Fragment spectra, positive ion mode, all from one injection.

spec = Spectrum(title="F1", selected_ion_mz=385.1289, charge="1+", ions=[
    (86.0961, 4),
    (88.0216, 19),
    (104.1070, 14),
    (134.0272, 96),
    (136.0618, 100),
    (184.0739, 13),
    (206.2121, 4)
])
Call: [M+H]+ of C14H20N6O5S, probably S-adenosylhomocysteine, Nc1ncnc2c1ncn2C1OC(CSCCC(N)C(=O)O)C(O)C1O. Likely class: 5'-deoxyribonucleosides. Estimated probability 0.90. RT 0.4 min.
Candidates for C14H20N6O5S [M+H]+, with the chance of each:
- S-adenosylhomocysteine, Nc1ncnc2c1ncn2C1OC(CSCCC(N)C(=O)O)C(O)C1O, p=0.90
- something else, p=0.10
Peaks:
- 136.0618 = C5H6N5+ protonated adenine
- 134.0272 = C4H8NO2S+
- 104.1070 = C5H14NO+
- 88.0216 = C3H6NS+
- 86.0961 = C5H12N+

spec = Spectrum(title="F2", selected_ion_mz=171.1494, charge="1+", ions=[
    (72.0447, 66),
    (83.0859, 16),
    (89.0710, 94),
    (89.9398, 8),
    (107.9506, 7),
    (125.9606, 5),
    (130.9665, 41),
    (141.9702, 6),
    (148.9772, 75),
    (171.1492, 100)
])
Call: [M+H]+ of C9H18N2O; best candidate, uncertain: 3-Cyclohexyl-1,1-dimethylurea, CN(C)C(=O)NC1CCCCC1. Estimated probability 0.59. RT 0.6 min.
Candidates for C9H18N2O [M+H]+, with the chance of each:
- 3-Cyclohexyl-1,1-dimethylurea, CN(C)C(=O)NC1CCCCC1, p=0.59
- something else, p=0.41
Peaks:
- 171.1492 = C9H19N2O+ (precursor)
- 89.0710 = C3H9N2O+ loss of C6H10
- 83.0859 = C6H11+ loss of C3H8N2O
- 72.0447 = C3H6NO+ loss of C6H13N

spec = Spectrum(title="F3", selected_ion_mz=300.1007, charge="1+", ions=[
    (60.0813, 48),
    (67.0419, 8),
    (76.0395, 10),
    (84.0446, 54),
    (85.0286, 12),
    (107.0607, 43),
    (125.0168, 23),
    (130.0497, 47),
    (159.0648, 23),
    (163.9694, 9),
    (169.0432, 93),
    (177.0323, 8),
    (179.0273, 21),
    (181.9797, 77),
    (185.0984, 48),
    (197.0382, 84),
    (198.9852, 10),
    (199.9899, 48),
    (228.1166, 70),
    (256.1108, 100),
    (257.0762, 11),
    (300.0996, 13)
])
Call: Neutral losses: CO2 to 256.1108. Small ions: 130.0497 C5H8NO3+, 107.0607 C6H7N2+, 85.0286 C4H5O2+, 84.0446 C4H6NO+, 76.0395 C2H6NO2+, 60.0813 C3H10N+. Possible markers: 84.0446 (glutamate or glutamine fragment). Formula candidates: C12H18N3O4S+ (79% of fragment height). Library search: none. RT 0.3 min.

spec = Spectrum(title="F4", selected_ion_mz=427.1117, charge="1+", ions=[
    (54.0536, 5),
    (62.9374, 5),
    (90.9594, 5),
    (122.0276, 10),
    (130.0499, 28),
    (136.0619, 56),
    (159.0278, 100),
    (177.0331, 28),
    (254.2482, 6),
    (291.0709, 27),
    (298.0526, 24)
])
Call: Small ions: 136.0619 C5H6N5+, 130.0499 C5H8NO3+. Possible markers: 136.0619 (protonated adenine). Formula: undetermined. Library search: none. RT 0.4 min.

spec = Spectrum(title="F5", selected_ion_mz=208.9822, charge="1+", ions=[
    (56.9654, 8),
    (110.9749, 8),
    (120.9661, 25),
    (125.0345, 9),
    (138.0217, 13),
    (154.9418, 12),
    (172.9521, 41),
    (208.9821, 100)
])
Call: C3H7NaO7P+; most likely C3H7O7P as [M+Na]+. No structure assigned. RT 0.3 min.

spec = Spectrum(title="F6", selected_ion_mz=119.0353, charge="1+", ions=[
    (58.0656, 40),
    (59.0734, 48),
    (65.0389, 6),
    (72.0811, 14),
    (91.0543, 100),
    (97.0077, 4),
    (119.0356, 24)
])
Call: The ion is C5H3N4+. Another ion of the same compound would help confirm this. RT 0.3 min.

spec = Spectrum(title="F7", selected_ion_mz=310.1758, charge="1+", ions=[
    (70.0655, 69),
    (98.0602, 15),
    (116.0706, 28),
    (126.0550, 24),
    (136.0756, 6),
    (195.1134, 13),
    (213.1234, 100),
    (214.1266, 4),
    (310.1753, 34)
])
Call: [M+H]+ of C15H23N3O4; probably Pro-Pro-Pro, O=C(O)C1CCCN1C(=O)C1CCCN1C(=O)C1CCCN1 or a near isomer. Likely class: Polypeptides. Estimated probability 0.79. RT 0.4 min.
Candidates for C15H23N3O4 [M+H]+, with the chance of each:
- Pro-Pro-Pro, O=C(O)C1CCCN1C(=O)C1CCCN1C(=O)C1CCCN1, p=0.79
- something else, p=0.21
Peaks:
- 310.1753 = C15H24N3O4+ (precursor)
- 213.1234 = C10H17N2O3+ loss of C5H7NO
- 195.1134 = C10H15N2O2+ loss of C5H9NO2
- 136.0756 = C8H10NO+ loss of C7H14N2O3
- 126.0550 = C6H8NO2+ loss of C9H16N2O2
- 116.0706 = C5H10NO2+ loss of C10H14N2O2
- 98.0602 = C5H8NO+
- 70.0655 = C4H8N+

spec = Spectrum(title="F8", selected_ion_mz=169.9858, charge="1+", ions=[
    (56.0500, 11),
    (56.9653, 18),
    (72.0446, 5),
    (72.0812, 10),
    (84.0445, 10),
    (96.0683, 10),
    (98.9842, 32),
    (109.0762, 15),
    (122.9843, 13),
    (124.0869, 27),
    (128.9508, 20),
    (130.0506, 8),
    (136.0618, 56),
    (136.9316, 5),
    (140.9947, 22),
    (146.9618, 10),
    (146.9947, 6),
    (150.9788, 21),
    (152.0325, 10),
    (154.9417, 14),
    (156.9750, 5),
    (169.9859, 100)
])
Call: Reads as inorganic or metal-containing ion. This scan alone may not settle the call. Estimated probability 0.78. RT 0.3 min.

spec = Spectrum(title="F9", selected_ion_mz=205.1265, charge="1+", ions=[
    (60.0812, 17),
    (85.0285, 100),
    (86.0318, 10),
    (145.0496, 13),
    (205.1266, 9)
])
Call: The ion is C9H18NO4+. Likely class: Carboxylic acids and derivatives. The selected precursor is its M+1 isotope peak. Estimated probability 0.98. RT 0.4 min.

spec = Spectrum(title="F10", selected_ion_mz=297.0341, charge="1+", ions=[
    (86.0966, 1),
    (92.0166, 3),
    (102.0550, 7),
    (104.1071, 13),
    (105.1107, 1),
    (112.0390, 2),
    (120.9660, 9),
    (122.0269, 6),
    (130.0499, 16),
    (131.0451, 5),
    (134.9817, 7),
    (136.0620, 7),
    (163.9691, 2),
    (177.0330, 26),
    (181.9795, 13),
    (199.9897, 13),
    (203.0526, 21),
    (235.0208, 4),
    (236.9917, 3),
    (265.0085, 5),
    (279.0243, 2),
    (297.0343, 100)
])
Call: The ion is C7H15NaO9P+. Another ion of the same compound would help confirm this. RT 0.3 min.

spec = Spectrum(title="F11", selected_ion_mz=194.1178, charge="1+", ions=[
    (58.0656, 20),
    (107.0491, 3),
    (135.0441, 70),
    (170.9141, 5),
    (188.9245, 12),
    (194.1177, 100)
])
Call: [M]+ of C11H16NO2; a weak lead is (4-carboxyphenyl)methyl-trimethylazanium, C[N+](C)(C)Cc1ccc(C(=O)O)cc1 or something close to it. Likely class: Benzene and substituted derivatives. Estimated probability 0.52. RT 0.6 min.
Candidates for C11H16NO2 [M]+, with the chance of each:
- (4-carboxyphenyl)methyl-trimethylazanium, C[N+](C)(C)Cc1ccc(C(=O)O)cc1, p=0.39
- (3-carboxyphenyl)methyl-trimethylazanium, C[N+](C)(C)Cc1cccc(C(=O)O)c1, p=0.03
- something else, p=0.58
Peaks:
- 194.1177 = C11H16NO2+ (precursor)
- 135.0441 = C8H7O2+ loss of C3H9N
- 107.0491 = C7H7O+ loss of C4H9NO
- 58.0656 = C3H8N+ loss of C8H8O2

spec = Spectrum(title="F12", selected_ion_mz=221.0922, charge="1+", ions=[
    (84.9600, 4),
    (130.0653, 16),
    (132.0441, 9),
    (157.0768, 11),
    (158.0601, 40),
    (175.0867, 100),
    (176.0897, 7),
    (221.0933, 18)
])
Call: [M+H]+ of C11H12N2O3; best candidate, uncertain: Oxindolylalanine, NC(CC1C(=O)Nc2ccccc21)C(=O)O. Likely class: Indoles and derivatives. Estimated probability 0.64. RT 0.5 min.
Candidates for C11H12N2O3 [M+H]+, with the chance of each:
- Oxindolylalanine, NC(CC1C(=O)Nc2ccccc21)C(=O)O, p=0.64
- O=C(O)C1CC2c3ccccc3NOC2N1, p=0.04
- 2-(3-amino-2-oxo-3,4-dihydro-1H-quinolin-4-yl)acetic acid, NC1C(=O)Nc2ccccc2C1CC(=O)O, p=0.04
- O=C(O)C1CC2(O)c3ccccc3NC2N1, p=0.03
- something else, p=0.25
Peaks:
- 221.0933 = C11H13N2O3+ (precursor)
- 175.0867 = C10H11N2O+ loss of CH2O2
- 158.0601 = C10H8NO+ loss of CH5NO2
- 157.0768 = C10H9N2+ loss of CH2O2 + H2O
- 132.0441 = C8H6NO+ loss of C3H7NO2
- 130.0653 = C9H8N+ loss of C2H5NO3

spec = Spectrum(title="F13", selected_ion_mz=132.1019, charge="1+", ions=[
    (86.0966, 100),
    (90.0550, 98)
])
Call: [M+H]+ of C6H13NO2; a weak lead is Leucine, CC(C)CC(N)C(=O)O or something close to it. Likely class: Carboxylic acids and derivatives. Estimated probability 0.55. RT 0.4 min.
Candidates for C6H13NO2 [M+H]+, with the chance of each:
- Leucine, CC(C)CC(N)C(=O)O, p=0.55
- Isoleucine, CCC(C)C(N)C(=O)O, p=0.06
- something else, p=0.39
Peaks:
- 90.0550 = C3H8NO2+ loss of C3H6
- 86.0966 = C5H12N+ loss of CH2O2

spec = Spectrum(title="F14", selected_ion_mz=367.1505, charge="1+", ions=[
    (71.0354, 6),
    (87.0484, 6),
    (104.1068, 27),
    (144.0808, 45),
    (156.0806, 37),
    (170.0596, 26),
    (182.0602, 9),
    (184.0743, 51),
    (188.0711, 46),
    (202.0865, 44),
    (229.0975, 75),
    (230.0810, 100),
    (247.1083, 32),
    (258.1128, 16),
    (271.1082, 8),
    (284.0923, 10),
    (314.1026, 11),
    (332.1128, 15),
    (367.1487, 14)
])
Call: Neutral losses: H2O + NH3 to 332.1128. Small ions: 156.0806 C11H10N+, 144.0808 C10H10N+, 104.1068 C5H14NO+. Possible markers: 104.1068 (choline). Formula: undetermined. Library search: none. RT 0.5 min.

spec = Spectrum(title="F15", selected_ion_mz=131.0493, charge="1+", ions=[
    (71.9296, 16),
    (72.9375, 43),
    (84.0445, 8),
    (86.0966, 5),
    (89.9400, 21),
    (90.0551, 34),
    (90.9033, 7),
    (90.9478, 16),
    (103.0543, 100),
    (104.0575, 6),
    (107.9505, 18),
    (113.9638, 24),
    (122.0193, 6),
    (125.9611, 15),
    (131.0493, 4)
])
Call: The ion is C9H7O+. Some main peaks are unassigned, so the spectrum may be mixed. RT 0.5 min.

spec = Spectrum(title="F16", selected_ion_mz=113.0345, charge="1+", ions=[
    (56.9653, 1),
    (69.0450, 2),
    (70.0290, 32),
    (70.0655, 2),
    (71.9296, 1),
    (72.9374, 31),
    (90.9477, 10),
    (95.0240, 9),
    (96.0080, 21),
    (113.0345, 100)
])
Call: [M+H]+ of C4H4N2O2, probably Uracil, O=c1cc[nH]c(=O)[nH]1. Likely class: Diazines. Estimated probability 0.78. RT 0.3 min.
Candidates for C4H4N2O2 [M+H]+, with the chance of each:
- Uracil, O=c1cc[nH]c(=O)[nH]1, p=0.78
- something else, p=0.22
Peaks:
- 113.0345 = C4H5N2O2+ (precursor)
- 96.0080 = C4H2NO2+ loss of NH3
- 95.0240 = C4H3N2O+ loss of H2O
- 70.0290 = C3H4NO+ loss of HNCO
- 69.0450 = C3H5N2+ loss of CO2

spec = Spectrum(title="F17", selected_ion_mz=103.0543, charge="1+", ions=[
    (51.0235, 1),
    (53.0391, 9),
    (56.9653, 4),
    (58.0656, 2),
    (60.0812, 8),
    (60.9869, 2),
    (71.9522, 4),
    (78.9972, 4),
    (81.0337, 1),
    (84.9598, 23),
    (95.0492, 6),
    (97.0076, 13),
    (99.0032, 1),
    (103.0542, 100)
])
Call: The ion is C8H7+. This scan alone may not settle the call. RT 0.5 min.

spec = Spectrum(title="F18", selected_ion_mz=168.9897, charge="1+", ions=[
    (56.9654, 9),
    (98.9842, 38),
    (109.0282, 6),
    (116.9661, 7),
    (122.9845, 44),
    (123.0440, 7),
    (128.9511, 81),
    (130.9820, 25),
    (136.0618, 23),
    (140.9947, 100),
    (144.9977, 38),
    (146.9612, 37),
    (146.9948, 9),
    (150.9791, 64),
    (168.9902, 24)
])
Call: C3H6O6P+; most likely C3H5O6P as [M+H]+. No structure assigned. Estimated probability 0.77. RT 0.4 min.
Candidates, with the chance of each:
- O=C(CO)C(=O)P(=O)(O)O as [M+H]+ (in silico), p=0.04
- Phosphoenolpyruvate, C=C(OP(=O)(O)O)C(=O)O as [M+H]+, p=0.04
- 2-phosphoglyceric acid, O=C(O)C(CO)OP(=O)(O)O as [M+H-H2O]+, p=0.04
- O=CC(C=O)OP(=O)(O)O as [M+H]+ (in silico), p=0.03
- something else, p=0.85
Peaks:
- 168.9902 = C3H6O6P+ (precursor)
- 150.9791 = C3H4O5P+ loss of H2O
- 140.9947 = C2H6O5P+ loss of CO
- 122.9845 = C2H4O4P+ loss of CH2O2
- 98.9842 = H4O4P+ loss of C3H2O2

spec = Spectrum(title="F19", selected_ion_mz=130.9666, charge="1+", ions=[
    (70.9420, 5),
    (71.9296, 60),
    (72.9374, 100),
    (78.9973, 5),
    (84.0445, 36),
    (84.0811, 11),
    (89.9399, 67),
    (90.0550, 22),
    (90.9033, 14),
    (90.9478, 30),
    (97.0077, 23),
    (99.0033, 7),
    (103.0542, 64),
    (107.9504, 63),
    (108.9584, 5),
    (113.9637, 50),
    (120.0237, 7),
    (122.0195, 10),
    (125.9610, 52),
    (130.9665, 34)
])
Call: Probably not a sample metabolite as such: iron adduct ion, FeC2H5NO2+. Estimated probability 0.97. RT 0.6 min.

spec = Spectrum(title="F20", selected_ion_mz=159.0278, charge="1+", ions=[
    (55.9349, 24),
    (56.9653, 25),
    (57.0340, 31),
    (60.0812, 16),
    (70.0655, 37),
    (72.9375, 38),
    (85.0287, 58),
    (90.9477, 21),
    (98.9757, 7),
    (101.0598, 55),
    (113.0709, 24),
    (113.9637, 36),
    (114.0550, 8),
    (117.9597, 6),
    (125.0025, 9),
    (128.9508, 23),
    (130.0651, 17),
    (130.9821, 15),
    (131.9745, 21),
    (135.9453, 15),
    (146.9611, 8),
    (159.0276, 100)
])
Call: Reads as inorganic or metal-containing ion. This scan alone may not settle the call. Estimated probability 0.78. RT 0.4 min.

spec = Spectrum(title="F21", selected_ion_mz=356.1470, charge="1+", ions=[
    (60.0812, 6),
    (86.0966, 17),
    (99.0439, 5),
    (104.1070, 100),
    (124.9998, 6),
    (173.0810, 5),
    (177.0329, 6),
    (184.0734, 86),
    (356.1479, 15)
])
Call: Tentatively the lipid LPC 5:1;O (C13H26NO8P, [M+H]+). Estimated probability 0.90. RT 0.4 min.
Peaks:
- 356.1479 = C13H27NO8P+ (precursor)
- 184.0734 = C5H15NO4P+ loss of C8H12O4
- 173.0810 = C8H13O4+ loss of C5H14NO4P
- 124.9998 = C2H6O4P+
- 104.1070 = C5H14NO+
- 99.0439 = C5H7O2+
- 86.0966 = C5H12N+
- 60.0812 = C3H10N+

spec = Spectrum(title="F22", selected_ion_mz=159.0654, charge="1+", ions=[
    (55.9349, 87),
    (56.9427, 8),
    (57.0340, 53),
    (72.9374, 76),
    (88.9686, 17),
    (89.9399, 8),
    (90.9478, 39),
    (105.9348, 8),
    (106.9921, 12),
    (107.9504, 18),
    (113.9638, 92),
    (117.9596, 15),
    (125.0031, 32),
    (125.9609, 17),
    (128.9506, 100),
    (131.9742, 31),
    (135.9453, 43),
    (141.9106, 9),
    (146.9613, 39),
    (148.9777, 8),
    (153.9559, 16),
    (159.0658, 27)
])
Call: Best ion formula, uncertain: C7H11O4+. This scan alone may not settle the call. Some main peaks are unassigned, so the spectrum may be mixed. RT 0.5 min.

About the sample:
Sample origin: Mus musculus
Instrument: Q Exactive
Preparation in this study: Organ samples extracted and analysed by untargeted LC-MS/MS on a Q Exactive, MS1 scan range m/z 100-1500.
Sex: female
Material: lung
Dataset: ABX 3D Mouse Plates 22-28
MassIVE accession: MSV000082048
